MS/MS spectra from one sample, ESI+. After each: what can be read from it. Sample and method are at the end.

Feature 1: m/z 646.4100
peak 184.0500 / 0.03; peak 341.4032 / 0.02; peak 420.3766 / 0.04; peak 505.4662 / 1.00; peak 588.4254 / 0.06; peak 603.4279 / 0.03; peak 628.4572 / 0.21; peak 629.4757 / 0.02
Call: Best ion formula, uncertain: C33H61NO9P+. A better scan would help confirm this. Some main peaks are unassigned, so the spectrum may be mixed. Elutes at 1608 s.

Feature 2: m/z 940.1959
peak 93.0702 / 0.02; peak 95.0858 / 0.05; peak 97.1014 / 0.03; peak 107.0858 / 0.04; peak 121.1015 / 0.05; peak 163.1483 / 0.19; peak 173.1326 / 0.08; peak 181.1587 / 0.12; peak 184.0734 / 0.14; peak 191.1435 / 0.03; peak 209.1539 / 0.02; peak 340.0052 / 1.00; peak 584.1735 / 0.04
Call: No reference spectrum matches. Formula: undetermined. By mass alone: 173.1326 C13H17+, 163.1483 C12H19+. Elutes at 1609 s.

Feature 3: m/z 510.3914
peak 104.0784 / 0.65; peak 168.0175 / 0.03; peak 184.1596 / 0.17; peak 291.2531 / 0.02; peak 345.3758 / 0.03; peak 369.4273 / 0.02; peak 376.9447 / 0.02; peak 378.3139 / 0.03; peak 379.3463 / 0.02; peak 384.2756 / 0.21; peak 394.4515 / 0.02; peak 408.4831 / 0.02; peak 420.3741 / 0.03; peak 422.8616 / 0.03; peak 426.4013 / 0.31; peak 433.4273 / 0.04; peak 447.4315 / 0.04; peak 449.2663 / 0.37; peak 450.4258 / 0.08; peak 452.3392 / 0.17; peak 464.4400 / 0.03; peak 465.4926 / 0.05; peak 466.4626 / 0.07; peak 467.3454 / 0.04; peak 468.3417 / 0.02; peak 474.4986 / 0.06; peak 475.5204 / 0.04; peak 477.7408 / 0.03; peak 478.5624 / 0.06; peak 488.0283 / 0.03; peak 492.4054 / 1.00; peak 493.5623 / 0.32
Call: Ion formula C26H57NO6P+; adduct and structure open. A better scan would help confirm this. Some main peaks are unassigned, so the spectrum may be mixed. Elutes at 1610 s.

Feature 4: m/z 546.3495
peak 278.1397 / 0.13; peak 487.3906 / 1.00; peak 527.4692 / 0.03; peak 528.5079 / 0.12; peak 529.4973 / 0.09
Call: Ion formula C26H54NNaO7P+; adduct and structure open. A better scan would help confirm this. Some main peaks are unassigned, so the spectrum may be mixed. Elutes at 1611 s.

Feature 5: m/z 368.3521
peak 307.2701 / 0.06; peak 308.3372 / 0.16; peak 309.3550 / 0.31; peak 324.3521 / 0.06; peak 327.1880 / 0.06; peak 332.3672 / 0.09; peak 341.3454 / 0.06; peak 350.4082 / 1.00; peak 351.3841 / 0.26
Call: Best ion formula, uncertain: C23H46NO2+. Elutes at 1615 s.

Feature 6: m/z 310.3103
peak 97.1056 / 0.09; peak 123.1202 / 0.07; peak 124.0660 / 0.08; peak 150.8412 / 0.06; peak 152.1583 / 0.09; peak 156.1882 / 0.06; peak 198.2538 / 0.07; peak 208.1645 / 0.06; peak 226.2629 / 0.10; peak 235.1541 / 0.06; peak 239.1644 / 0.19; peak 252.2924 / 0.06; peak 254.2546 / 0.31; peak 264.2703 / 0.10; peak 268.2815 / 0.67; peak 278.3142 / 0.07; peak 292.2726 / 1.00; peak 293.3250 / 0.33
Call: Ion formula C20H40NO+; adduct and structure open. A better scan would help confirm this. Elutes at 1624 s.

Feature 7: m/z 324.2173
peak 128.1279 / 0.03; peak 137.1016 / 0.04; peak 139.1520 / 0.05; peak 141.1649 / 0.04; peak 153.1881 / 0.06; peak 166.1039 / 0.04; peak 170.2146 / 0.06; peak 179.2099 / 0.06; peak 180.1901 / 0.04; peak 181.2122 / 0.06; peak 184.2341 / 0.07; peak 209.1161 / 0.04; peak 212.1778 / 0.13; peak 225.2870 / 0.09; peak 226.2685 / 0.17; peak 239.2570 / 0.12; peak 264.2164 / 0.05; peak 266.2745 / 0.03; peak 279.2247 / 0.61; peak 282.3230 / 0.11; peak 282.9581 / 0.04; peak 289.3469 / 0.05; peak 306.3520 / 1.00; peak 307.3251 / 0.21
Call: Best ion formula, uncertain: C18H30NO4+. A better scan would help confirm this. Some main peaks are unassigned, so the spectrum may be mixed. Elutes at 1627 s.

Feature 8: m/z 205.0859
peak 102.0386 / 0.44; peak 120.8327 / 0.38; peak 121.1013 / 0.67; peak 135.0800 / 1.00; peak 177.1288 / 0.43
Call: Best ion formula, uncertain: C12H13O3+. Elutes at 1632 s.
Possible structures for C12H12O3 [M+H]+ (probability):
3,5,6-trimethylbenzene-1,2,4-tricarbaldehyde, Cc1c(C)c(C=O)c(C=O)c(C)c1C=O, p=7%
2,4,6-trimethylbenzene-1,3,5-tricarbaldehyde, Cc1c(C=O)c(C)c(C=O)c(C)c1C=O, p=3%
something else, p=90%
Peaks:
135.0800 C9H11O+ loss of C3H2O2
121.1013 C9H13+ loss of C3O3

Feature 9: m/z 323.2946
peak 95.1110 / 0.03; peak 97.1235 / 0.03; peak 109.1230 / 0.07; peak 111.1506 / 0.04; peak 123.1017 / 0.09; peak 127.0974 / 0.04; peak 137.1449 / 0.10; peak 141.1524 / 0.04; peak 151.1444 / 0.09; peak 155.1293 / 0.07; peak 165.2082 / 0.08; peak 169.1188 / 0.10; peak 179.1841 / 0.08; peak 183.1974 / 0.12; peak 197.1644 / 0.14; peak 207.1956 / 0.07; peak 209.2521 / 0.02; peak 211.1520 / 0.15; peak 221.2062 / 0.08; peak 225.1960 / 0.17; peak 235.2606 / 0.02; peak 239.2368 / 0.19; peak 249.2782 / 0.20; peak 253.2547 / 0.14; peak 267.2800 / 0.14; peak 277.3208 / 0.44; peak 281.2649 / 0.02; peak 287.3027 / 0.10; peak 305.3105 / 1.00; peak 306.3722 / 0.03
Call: Ion formula C21H39O2+; adduct and structure open. A better scan would help confirm this. Some main peaks are unassigned, so the spectrum may be mixed. Elutes at 1636 s.

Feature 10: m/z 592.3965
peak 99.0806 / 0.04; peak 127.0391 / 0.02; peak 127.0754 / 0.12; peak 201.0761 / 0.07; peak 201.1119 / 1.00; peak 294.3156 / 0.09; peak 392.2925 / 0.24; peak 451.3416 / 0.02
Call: Best ion formula, uncertain: C30H59NO8P+. Elutes at 1636 s.
Peaks:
392.2925 C20H43NO4P+
294.3156 C20H40N+
201.1119 C10H17O4+
201.0761 C9H13O5+
127.0754 C7H11O2+

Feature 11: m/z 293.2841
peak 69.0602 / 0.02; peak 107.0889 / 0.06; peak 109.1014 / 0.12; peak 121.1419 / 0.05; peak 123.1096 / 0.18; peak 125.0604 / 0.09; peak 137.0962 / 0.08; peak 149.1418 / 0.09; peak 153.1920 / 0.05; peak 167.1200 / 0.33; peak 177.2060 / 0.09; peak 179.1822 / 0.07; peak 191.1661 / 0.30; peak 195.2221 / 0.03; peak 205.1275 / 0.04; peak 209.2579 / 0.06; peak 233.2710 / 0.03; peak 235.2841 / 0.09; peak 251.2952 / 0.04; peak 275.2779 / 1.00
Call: Ion formula C20H37O+; adduct and structure open. A better scan would help confirm this. Elutes at 1642 s.

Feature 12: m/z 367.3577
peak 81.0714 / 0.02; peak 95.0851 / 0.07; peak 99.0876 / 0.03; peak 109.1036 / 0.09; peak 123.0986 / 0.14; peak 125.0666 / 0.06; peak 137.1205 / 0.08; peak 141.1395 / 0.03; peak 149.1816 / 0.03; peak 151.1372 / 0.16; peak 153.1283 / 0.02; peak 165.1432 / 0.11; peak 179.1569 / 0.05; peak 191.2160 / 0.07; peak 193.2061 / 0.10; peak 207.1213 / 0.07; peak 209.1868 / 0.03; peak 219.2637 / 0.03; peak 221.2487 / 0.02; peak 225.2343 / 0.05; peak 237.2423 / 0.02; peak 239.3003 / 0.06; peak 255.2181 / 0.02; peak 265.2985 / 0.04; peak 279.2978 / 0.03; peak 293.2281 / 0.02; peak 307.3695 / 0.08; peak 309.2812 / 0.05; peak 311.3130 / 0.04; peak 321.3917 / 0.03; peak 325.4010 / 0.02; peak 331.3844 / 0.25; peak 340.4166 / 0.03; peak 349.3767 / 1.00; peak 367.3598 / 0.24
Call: Ion formula C24H47O2+; adduct and structure open. A better scan would help confirm this. Some main peaks are unassigned, so the spectrum may be mixed. Elutes at 1644 s.

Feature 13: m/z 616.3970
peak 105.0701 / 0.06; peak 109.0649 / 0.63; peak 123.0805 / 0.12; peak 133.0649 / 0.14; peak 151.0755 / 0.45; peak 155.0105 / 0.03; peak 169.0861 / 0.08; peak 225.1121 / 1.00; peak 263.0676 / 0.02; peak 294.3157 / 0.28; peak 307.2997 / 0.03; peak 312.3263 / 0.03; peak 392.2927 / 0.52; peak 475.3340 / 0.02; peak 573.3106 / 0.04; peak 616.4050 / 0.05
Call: Best ion formula, uncertain: C32H59NO8P+. Elutes at 1646 s.
Peaks:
616.4050 C32H59NO8P+ (precursor)
392.2927 C20H43NO4P+
294.3157 C20H40N+
225.1121 C12H17O4+
169.0861 C9H13O3+
151.0755 C9H11O2+
133.0649 C9H9O+
123.0805 C8H11O+
109.0649 C7H9O+
105.0701 C8H9+

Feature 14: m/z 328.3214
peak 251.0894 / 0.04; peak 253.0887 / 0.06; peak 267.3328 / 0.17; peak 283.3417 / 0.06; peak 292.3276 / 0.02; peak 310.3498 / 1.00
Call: Best ion formula, uncertain: C20H42NO2+. Some main peaks are unassigned, so the spectrum may be mixed. Elutes at 1648 s.

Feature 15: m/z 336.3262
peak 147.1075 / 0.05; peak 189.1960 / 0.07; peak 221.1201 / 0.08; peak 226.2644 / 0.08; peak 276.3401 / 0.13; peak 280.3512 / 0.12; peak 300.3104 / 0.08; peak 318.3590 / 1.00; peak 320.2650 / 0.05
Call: Ion formula C22H42NO+; adduct and structure open. A better scan would help confirm this. Some main peaks are unassigned, so the spectrum may be mixed. Elutes at 1655 s.

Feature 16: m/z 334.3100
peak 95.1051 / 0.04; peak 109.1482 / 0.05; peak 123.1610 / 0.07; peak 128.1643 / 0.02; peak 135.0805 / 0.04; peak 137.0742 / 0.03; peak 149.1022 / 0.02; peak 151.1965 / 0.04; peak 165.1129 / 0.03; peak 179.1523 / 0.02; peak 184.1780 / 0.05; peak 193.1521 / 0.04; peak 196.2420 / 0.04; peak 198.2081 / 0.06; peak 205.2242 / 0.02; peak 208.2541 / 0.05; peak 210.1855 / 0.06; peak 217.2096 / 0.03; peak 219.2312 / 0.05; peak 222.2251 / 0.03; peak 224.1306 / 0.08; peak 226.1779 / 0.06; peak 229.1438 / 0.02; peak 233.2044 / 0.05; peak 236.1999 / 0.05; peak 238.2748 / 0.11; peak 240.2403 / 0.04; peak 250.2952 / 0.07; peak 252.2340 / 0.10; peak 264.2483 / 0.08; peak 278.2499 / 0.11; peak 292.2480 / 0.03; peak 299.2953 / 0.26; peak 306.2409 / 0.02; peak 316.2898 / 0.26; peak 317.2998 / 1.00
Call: Best ion formula, uncertain: C22H40NO+. Some main peaks are unassigned, so the spectrum may be mixed. Elutes at 1668 s.

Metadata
Organism or sample type: Mus musculus; MERS coronavirus
MS platform: LTQ Orbitrap Velos
This injection: strain: C57BL/6J-hDPP4; dose: 5x10^4 pfu; method: lipidomics LC-MS/MS positive mode, LTQ Orbitrap Velos, HSS T3; material: lung; treatment: icMERS-CoV MA1 infection, 5x10^4 pfu; time: day 2
Dataset: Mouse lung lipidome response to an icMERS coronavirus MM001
